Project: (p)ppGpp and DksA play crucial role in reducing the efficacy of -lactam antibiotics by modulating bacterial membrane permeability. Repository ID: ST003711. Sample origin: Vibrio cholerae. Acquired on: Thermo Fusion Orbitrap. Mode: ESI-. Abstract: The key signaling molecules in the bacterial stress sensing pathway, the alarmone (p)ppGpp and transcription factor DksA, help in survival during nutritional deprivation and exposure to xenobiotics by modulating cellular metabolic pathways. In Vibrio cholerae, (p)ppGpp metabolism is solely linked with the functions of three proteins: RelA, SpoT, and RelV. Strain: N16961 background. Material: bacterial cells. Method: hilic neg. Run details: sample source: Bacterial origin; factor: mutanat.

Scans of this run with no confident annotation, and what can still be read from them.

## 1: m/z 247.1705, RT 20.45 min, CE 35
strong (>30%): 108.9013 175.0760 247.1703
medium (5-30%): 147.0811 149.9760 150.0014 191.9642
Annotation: Best ion formula, uncertain: C16H23O2-. The spectrum may be mixed.

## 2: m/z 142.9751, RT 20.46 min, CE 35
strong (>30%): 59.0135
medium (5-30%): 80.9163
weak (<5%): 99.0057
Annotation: Best ion formula, uncertain: C2H4ClO5-. This ion alone may not settle the call. The spectrum may be mixed.

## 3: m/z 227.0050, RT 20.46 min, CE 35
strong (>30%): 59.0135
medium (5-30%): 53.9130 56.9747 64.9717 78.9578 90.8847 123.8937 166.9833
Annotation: Best ion formula, uncertain: C6H11O5S2-. A better scan would help confirm this. The spectrum may be mixed.
Assigned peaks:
  59.0135 C2H3O2- (loss of C4H8O3S2)
  166.9833 C4H7O3S2- (loss of C2H4O2)

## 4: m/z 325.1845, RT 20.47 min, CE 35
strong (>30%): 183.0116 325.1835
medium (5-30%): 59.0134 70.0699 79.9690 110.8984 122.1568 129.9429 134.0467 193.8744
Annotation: Ion formula C18H29O3S-; adduct and structure open. A better scan would help confirm this.

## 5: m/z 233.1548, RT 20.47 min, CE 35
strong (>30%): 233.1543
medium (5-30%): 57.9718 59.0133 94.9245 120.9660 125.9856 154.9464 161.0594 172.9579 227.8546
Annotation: Best ion formula, uncertain: C15H21O2-. A better scan would help confirm this.

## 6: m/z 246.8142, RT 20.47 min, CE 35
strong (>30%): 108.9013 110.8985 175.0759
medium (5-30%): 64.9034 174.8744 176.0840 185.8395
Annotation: Reads as inorganic or metal-containing ion. A better scan would help confirm this. The spectrum may be mixed.

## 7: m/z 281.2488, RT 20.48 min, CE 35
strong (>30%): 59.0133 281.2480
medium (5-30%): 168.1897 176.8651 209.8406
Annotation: Best ion formula, uncertain: C18H33O2-.
Assigned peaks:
  59.0133 C2H3O2-
  281.2480 C18H33O2- (precursor)

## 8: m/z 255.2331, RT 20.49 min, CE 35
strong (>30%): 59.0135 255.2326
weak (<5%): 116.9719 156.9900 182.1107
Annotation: C16H31O2-; most likely C16H32O2 as [M-H]-. No structure assigned.
Possible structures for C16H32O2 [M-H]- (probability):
  35% Palmitic acid, CCCCCCCCCCCCCCCC(=O)O
  11% Tetradecyl acetate, CCCCCCCCCCCCCCOC(C)=O
  54% other
Assigned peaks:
  59.0135 C2H3O2- (loss of C14H28)
  255.2326 C16H31O2- (precursor)

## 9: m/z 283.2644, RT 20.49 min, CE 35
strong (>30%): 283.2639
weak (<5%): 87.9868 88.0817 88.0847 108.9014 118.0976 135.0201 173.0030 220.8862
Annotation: Best ion formula, uncertain: C18H35O2-.

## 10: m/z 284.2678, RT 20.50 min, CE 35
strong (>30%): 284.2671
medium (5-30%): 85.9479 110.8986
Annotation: Best ion formula, uncertain: C18H35O2-. What was isolated is the M+1 isotope of that ion.

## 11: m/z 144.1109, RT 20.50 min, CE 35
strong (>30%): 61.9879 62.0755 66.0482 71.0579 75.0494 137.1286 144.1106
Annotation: Best ion formula, uncertain: C8H15O2-. What was isolated is the M+1 isotope of that ion.

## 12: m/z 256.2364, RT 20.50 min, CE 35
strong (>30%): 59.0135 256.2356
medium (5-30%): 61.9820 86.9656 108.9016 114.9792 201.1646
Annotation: C16H31O2-; most likely C16H32O2 as [M-H]-. No structure assigned. What was isolated is the M+1 isotope of that ion.

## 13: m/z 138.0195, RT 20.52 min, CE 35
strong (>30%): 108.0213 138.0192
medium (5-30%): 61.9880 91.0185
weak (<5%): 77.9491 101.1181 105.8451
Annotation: Ion formula C6H4NO3-; adduct and structure open.

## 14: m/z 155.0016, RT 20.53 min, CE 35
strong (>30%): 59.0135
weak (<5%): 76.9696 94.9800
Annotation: Best ion formula, uncertain: C3H7O5S-. This spectrum alone may not be enough to confirm it.
Possible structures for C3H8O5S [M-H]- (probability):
  39% LLQ, O=S(=O)(O)CC(O)CO
  61% other
Assigned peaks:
  59.0135 C2H3O2- (loss of CH4O3S)

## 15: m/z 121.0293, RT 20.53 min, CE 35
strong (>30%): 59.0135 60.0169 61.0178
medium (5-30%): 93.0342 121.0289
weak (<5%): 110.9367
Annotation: C7H5O2-; most likely C7H6O2 as [M-H]-. No structure assigned.

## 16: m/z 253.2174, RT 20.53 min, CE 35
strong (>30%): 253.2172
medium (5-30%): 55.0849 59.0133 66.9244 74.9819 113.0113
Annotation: Best ion formula, uncertain: C16H29O2-.
